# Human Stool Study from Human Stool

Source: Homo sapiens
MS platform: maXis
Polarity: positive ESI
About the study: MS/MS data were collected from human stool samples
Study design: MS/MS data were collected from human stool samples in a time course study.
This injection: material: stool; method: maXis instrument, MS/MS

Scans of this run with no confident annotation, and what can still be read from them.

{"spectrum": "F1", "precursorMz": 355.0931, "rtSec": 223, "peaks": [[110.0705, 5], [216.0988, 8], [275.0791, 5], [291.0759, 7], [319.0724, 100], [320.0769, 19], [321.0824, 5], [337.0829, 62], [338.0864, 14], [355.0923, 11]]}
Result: Likely formula C18H14N2O6 ([M+H]+, ion C18H15N2O6+). Confidence 0.79.
Ranked candidates for C18H14N2O6 [M+H]+: pyrazolofluostatin B, CC1(O)c2[nH]nc3c(O)c4c(c(c23)C(O)C1O)C(=O)c1cccc(O)c1-4 (0.17); none of these (0.83)
Annotated peaks: 275.0791 = C17H11N2O2+ (CH4O4 lost); 291.0759 = C17H11N2O3+ (CH2O2 + H2O lost); 319.0724 = C18H11N2O4+ (2 H2O lost); 337.0829 = C18H13N2O5+ (H2O lost); 355.0923 = C18H15N2O6+ precursor

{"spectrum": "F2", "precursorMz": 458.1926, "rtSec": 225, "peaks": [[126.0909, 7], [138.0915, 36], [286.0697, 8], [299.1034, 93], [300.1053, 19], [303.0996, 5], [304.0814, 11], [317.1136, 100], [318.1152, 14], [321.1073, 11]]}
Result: Best ion formula, uncertain: C23H28N3O7+. Confidence 0.82.
Annotated peaks: 126.0909 = C7H12NO+; 138.0915 = C8H12NO+; 286.0697 = C15H12NO5+; 304.0814 = C15H14NO6+; 321.1073 = C15H17N2O6+

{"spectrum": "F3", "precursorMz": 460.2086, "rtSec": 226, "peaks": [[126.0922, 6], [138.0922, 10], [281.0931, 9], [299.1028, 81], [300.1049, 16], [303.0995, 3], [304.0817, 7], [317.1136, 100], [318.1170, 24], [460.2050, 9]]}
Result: Best ion formula, uncertain: C23H30N3O7+. A better scan would help confirm this. Confidence 0.71.
Annotated peaks: 126.0922 = C7H12NO+; 138.0922 = C8H12NO+; 304.0817 = C15H14NO6+

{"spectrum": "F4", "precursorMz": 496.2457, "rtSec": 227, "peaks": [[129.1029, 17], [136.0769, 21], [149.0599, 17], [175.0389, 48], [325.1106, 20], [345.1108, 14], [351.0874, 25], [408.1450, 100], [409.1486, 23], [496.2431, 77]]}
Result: Likely formula C27H33N3O6 ([M+H]+, ion C27H34N3O6+). A better scan would help confirm this. Confidence 0.91.
Ranked candidates for C27H33N3O6 [M+H]+: COc1ccc2cc1Oc1cc(cc(OC)c1O)C=CC(=O)NCCCCNCCCNC(=O)C=C2 (0.06); COc1cc2ccc1Oc1cc(cc(OC)c1O)C=CC(=O)NCCCCNCCCNC(=O)C=C2 (in silico) (0.04); COc1c2ccc(c1OC)Oc1cc(ccc1O)C=CC(=O)NCCCNCCCCNC(=O)C=C2 (0.03); none of these (0.87)
Annotated peaks: 129.1029 = C6H13N2O+; 136.0769 = C8H10NO+; 149.0599 = C9H9O2+; 175.0389 = C10H7O3+; 345.1108 = C17H17N2O6+; 351.0874 = C20H15O6+; 408.1450 = C23H22NO6+ (C4H12N2 lost); 496.2431 = C27H34N3O6+ precursor

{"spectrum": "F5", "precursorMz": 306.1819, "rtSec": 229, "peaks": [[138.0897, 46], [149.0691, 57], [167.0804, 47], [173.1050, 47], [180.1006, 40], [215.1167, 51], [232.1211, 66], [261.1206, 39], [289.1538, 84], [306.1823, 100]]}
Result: Mass differences fit NH3 to 289.1538, C3H9NO2 to 215.1167. Tentative formulas, best first: C16H24N3O3+, score 0.89. Top candidate: [M+H]+ of C16H23N3O3. Under C16H24N3O3+: assigned ions: 289.1538 C16H21N2O3+, 261.1206 C14H17N2O3+, 215.1167 C13H15N2O+, 180.1006 C10H14NO2+, 173.1050 C11H13N2+, 167.0804 C8H11N2O2+, 149.0691 C8H9N2O+, 138.0897 C8H12NO+. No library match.

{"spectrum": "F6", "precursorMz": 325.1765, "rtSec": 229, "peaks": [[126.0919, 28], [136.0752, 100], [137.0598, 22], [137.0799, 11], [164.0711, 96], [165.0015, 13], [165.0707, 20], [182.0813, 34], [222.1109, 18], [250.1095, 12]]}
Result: Best ion formula, uncertain: C16H25N2O5+. This spectrum alone may not be enough to confirm it. Confidence 0.71.
Annotated peaks: 126.0919 = C7H12NO+; 136.0752 = C8H10NO+; 137.0598 = C8H9O2+; 164.0711 = C9H10NO2+; 165.0707 = C13H9+; 182.0813 = C9H12NO3+; 222.1109 = C12H16NO3+

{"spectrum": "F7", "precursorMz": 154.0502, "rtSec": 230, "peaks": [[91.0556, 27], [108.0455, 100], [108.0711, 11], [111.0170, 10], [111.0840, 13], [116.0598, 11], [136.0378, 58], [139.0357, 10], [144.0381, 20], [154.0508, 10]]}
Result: Mass differences fit CH2O2 to 108.0455. Tentative formulas, best first: C7H8NO3+, score 0.92. Top candidate: [M+H]+ of C7H7NO3. Under C7H8NO3+: assigned ions: 136.0378 C7H6NO2+, 108.0455 C6H6NO+. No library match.

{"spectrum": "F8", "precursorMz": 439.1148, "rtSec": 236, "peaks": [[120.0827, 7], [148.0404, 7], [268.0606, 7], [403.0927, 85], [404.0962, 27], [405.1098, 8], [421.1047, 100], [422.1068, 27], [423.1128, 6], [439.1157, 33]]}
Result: Mass differences fit H2O to 421.1047, 2 H2O to 403.0927. Tentative formulas, best first: C17H24N2NaO8S+, score 0.11. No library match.

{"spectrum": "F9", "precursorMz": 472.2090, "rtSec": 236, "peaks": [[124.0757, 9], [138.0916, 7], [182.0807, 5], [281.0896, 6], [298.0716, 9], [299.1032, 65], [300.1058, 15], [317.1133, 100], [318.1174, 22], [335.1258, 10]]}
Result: Best ion formula, uncertain: C24H30N3O7+. Confidence 0.51.
Annotated peaks: 124.0757 = C7H10NO+; 138.0916 = C8H12NO+; 182.0807 = C9H12NO3+; 281.0896 = C16H13N2O3+; 298.0716 = C16H12NO5+

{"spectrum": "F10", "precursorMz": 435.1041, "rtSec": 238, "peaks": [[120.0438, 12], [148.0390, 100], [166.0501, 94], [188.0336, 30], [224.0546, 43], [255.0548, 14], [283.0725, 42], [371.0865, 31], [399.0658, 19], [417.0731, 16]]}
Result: Likely formula C19H18N2O10 ([M+H]+, ion C19H19N2O10+). Confidence 0.71.
Annotated peaks: 120.0438 = C7H6NO+; 148.0390 = C8H6NO2+; 166.0501 = C8H8NO3+; 188.0336 = C10H6NO3+; 224.0546 = C10H10NO5+; 283.0725 = C15H11N2O4+; 371.0865 = C18H15N2O7+ (CH2O2 + H2O lost)

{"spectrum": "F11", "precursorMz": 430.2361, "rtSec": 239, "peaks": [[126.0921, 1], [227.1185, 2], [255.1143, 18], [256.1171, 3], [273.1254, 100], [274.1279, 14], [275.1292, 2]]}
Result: Likely formula C23H31N3O5 ([M+H]+, ion C23H32N3O5+). Confidence 0.73.

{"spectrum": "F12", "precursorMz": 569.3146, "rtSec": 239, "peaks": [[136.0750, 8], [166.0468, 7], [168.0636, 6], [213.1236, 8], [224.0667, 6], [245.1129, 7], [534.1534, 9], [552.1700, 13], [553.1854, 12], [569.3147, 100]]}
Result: Best ion formula, uncertain: C24H50NaO13+. This ion alone may not settle the call.

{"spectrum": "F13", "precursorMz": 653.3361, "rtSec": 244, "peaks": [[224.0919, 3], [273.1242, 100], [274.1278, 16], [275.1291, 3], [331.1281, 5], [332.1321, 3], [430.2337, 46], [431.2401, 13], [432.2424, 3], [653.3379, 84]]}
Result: Likely formula C28H54O15 ([M+Na]+, ion C28H54NaO15+). This ion alone may not settle the call. Confidence 0.70.

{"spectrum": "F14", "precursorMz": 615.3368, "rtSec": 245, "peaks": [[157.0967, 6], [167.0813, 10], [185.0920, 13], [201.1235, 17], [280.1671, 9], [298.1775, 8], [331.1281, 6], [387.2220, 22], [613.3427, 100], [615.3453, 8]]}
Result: Likely formula C27H46N6O10 ([M+H]+, ion C27H47N6O10+). Much of the strong signal is not assigned to this ion.

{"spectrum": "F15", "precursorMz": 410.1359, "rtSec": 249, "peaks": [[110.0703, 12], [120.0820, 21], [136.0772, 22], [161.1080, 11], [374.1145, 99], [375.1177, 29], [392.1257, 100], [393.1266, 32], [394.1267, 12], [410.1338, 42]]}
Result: Mass differences fit H2O to 392.1257, 2 H2O to 374.1145. Tentative formulas, best first: C19H22F2N3O3S+, score 0.77; C21H20N3O6+, score 0.23. Top candidate: [M+H]+ of C19H21F2N3O3S. Under C19H22F2N3O3S+: fragments: 392.1257 C19H20F2N3O2S+, 374.1145 C19H18F2N3OS+. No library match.

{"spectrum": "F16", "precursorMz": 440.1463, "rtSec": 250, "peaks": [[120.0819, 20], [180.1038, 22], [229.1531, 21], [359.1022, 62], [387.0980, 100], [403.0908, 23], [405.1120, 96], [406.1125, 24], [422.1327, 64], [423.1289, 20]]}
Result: Likely formula C22H21N3O7 ([M+H]+, ion C22H22N3O7+). Confidence 0.73.
Annotated peaks: 120.0819 = C8H10N+; 359.1022 = C21H15N2O4+ (CH7NO3 lost); 387.0980 = C22H15N2O5+ (2 H2O + NH3 lost); 422.1327 = C22H20N3O6+ (H2O lost)

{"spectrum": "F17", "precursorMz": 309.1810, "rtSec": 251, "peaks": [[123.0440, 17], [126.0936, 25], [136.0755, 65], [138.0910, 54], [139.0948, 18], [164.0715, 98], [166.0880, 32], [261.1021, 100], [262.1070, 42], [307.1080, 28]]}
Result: Best ion formula, uncertain: C16H25N2O4+.

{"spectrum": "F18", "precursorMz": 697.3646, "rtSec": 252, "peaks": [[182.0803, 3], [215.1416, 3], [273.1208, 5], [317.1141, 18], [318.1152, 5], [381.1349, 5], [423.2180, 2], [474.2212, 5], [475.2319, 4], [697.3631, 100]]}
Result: Likely formula C30H58O16 ([M+Na]+, ion C30H58NaO16+). This ion alone may not settle the call. Confidence 0.73.
Annotated peaks: 475.2319 = C19H39O13+; 697.3631 = C30H58NaO16+ precursor

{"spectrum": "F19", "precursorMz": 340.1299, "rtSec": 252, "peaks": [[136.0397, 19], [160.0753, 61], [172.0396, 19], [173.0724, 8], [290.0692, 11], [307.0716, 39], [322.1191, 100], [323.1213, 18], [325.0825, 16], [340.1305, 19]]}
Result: Best ion formula, uncertain: C18H18N3O4+. Confidence 0.54.
Annotated peaks: 136.0397 = C7H6NO2+; 160.0753 = C10H10NO+; 172.0396 = C10H6NO2+; 173.0724 = C10H9N2O+; 322.1191 = C18H16N3O3+ (H2O lost); 340.1305 = C18H18N3O4+ precursor

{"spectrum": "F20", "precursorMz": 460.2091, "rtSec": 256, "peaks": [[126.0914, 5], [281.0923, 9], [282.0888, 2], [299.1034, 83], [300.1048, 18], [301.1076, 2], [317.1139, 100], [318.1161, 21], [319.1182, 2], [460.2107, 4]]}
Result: Best ion formula, uncertain: C23H30N3O7+. Confidence 0.73.
Annotated peaks: 126.0914 = C7H12NO+; 460.2107 = C23H30N3O7+ precursor

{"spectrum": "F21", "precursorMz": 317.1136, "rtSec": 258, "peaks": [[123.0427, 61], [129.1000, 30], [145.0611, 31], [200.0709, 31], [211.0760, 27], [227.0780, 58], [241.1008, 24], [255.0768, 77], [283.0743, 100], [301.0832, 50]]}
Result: Best ion formula, uncertain: C16H17N2O5+. A better scan would help confirm this. Confidence 0.71.
Annotated peaks: 123.0427 = C7H7O2+; 145.0611 = C5H9N2O3+; 200.0709 = C12H10NO2+; 211.0760 = C14H11O2+; 255.0768 = C14H11N2O3+ (C2H6O2 lost); 301.0832 = C15H13N2O5+ (CH4 lost)

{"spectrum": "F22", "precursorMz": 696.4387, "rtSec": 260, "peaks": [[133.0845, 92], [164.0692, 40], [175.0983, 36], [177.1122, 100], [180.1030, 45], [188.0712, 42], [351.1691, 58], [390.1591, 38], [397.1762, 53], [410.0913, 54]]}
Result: Best ion formula, uncertain: C30H66NO16+. Confidence 0.58.
Annotated peaks: 133.0845 = C6H13O3+; 164.0692 = C9H10NO2+; 177.1122 = C8H17O4+; 180.1030 = C10H14NO2+; 188.0712 = C11H10NO2+

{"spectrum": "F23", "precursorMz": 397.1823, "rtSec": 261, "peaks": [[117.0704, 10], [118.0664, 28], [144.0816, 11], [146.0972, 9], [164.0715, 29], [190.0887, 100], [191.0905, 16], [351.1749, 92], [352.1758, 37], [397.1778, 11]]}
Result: Mass differences fit CH2O2 to 351.1749. Tentative formulas, best first: C16H33N2O5S2+, score 0.24. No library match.

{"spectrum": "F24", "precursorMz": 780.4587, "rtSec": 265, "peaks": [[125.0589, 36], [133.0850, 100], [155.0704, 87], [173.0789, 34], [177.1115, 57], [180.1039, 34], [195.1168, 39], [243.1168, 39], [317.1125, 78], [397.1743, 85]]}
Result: No formula scored well. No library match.

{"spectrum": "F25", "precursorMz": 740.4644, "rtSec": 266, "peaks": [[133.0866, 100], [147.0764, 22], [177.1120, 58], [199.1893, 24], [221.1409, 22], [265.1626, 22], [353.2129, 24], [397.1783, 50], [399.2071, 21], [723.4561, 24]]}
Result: Best ion formula, uncertain: C32H70NO17+. A better scan would help confirm this. Confidence 0.76.
Annotated peaks: 133.0866 = C6H13O3+; 177.1120 = C8H17O4+; 265.1626 = C12H25O6+

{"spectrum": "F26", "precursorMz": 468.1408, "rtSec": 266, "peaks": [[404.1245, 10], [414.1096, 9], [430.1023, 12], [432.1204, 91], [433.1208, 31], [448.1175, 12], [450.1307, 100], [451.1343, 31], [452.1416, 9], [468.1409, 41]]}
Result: Mass differences fit H2O to 450.1307, 2 H2O to 432.1204, CH2O2 + H2O to 404.1245. Tentative formulas, best first: C23H22N3O8+, score 0.71. Top candidate: [M+H]+ of C23H21N3O8. Under C23H22N3O8+: fragments: 450.1307 C23H20N3O7+, 432.1204 C23H18N3O6+, 414.1096 C23H16N3O5+, 404.1245 C22H18N3O5+. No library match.

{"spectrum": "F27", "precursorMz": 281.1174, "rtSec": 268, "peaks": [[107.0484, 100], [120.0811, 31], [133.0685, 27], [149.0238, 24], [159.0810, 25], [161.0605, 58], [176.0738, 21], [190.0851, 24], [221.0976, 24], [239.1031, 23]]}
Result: Mass differences fit C2H4O2 to 221.0976. No formula scored well. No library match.

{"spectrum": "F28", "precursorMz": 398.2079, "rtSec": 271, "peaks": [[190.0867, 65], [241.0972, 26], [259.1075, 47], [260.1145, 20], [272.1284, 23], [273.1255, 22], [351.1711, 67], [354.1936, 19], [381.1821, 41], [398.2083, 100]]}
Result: Best ion formula, uncertain: C22H28N3O4+. A better scan would help confirm this. Confidence 0.80.
Annotated peaks: 190.0867 = C11H12NO2+; 241.0972 = C14H13N2O2+; 259.1075 = C14H15N2O3+; 272.1284 = C16H18NO3+; 351.1711 = C21H23N2O3+ (CH5NO lost); 381.1821 = C22H25N2O4+ (NH3 lost); 398.2083 = C22H28N3O4+ precursor

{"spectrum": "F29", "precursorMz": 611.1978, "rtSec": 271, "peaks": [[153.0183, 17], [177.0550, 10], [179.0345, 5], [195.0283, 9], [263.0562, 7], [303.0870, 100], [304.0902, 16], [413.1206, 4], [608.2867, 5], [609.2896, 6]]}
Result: Tentatively Hesperidin, COc1ccc(C2CC(=O)c3c(O)cc(OC4OC(COC5OC(C)C(O)C(O)C5O)C(O)C(O)C4O)cc3O2)cc1O or a related isomer (C28H34O15, [M+H]+). Class: Flavonoids. Confidence 0.50.
Ranked candidates for C28H34O15 [M+H]+: Hesperidin, COc1ccc(C2CC(=O)c3c(O)cc(OC4OC(COC5OC(C)C(O)C(O)C5O)C(O)C(O)C4O)cc3O2)cc1O (0.50); Neohesperidin, COc1ccc(C2CC(=O)c3c(O)cc(OC4OC(CO)C(O)C(O)C4OC4OC(C)C(O)C(O)C4O)cc3O2)cc1O (0.15); none of these (0.35)
Annotated peaks: 153.0183 = C7H5O4+; 177.0550 = C10H9O3+; 179.0345 = C9H7O4+; 195.0283 = C9H7O5+; 263.0562 = C13H11O6+; 303.0870 = C16H15O6+; 413.1206 = C22H21O8+

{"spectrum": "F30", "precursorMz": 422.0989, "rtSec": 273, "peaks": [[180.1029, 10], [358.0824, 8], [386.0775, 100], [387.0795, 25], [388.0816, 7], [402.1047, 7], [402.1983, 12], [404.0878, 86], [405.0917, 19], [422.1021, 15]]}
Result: Best ion formula, uncertain: C21H16N3O7+. Confidence 0.66.
Annotated peaks: 358.0824 = C20H12N3O4+ (CH2O2 + H2O lost); 386.0775 = C21H12N3O5+ (2 H2O lost); 404.0878 = C21H14N3O6+ (H2O lost); 422.1021 = C21H16N3O7+ precursor

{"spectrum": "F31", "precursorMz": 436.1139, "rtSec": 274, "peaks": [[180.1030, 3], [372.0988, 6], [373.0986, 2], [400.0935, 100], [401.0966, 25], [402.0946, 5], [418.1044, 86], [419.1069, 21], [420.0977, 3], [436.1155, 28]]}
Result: Mass differences fit H2O to 418.1044, 2 H2O to 400.0935. No formula scored well. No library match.

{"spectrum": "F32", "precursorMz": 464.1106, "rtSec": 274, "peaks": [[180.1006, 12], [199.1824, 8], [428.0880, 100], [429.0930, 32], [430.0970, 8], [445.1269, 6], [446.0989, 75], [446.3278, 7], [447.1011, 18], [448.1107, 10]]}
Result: Best ion formula, uncertain: C22H23ClNO8+. Confidence 0.57.
Annotated peaks: 180.1006 = C10H14NO2+; 428.0880 = C22H19ClNO6+ (2 H2O lost); 446.0989 = C22H21ClNO7+ (H2O lost)

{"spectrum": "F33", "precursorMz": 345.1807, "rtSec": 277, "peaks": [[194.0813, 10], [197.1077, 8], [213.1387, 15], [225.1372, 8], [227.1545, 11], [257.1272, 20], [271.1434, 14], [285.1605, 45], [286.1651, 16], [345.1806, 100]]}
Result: Tentatively CC1=NC(=Cc2[nH]c(C)c(CCC(=O)O)c2C)C(C)=C1CCC(=O)O (C19H24N2O4, [M+H]+). Confidence 0.54.
Ranked candidates for C19H24N2O4 [M+H]+: CC1=NC(=Cc2[nH]c(C)c(CCC(=O)O)c2C)C(C)=C1CCC(=O)O (0.54); CC1=NC(=Cc2[nH]c(C)c(CCC(=O)O)c2C)C(CCC(=O)O)=C1C (in silico) (0.03); none of these (0.43)
Annotated peaks: 194.0813 = C10H12NO3+; 197.1077 = C13H13N2+; 213.1387 = C14H17N2+; 225.1372 = C15H17N2+; 227.1545 = C15H19N2+; 257.1272 = C15H17N2O2+ (C4H8O2 lost); 271.1434 = C16H19N2O2+ (C3H6O2 lost); 285.1605 = C17H21N2O2+ (C2H4O2 lost); 345.1806 = C19H25N2O4+ precursor

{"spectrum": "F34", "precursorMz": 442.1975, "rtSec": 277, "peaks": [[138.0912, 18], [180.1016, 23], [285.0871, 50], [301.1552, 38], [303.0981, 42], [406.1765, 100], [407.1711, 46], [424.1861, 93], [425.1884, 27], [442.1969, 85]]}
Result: Likely formula C23H27N3O6 ([M+H]+, ion C23H28N3O6+). Confidence 0.85.
Annotated peaks: 138.0912 = C8H12NO+; 180.1016 = C10H14NO2+; 406.1765 = C23H24N3O4+ (2 H2O lost); 424.1861 = C23H26N3O5+ (H2O lost); 442.1969 = C23H28N3O6+ precursor
